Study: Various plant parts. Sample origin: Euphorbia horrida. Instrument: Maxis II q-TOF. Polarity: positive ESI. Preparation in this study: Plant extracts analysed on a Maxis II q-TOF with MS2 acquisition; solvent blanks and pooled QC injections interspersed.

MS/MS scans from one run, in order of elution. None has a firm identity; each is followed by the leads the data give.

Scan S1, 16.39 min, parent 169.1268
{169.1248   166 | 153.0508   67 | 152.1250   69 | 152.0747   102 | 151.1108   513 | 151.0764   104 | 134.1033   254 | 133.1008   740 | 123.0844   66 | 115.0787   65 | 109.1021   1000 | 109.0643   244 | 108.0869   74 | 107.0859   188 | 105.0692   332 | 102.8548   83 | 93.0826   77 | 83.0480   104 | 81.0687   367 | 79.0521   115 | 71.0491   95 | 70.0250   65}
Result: No annotation.

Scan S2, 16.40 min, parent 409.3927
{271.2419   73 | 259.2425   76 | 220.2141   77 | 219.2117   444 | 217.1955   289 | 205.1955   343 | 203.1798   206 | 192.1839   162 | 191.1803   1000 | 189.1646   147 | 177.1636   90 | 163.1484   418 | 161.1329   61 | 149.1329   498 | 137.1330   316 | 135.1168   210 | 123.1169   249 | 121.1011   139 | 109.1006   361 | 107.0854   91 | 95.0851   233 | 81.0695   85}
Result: By mass alone: 163.1484 C12H19+, 137.1330 C10H17+.

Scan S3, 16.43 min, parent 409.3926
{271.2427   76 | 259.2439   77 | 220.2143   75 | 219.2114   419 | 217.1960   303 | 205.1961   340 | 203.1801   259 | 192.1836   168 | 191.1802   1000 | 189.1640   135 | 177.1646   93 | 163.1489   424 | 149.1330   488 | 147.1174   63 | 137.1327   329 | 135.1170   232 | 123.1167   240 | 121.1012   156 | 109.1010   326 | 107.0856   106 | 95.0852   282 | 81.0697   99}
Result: By mass alone: 163.1489 C12H19+, 137.1327 C10H17+.
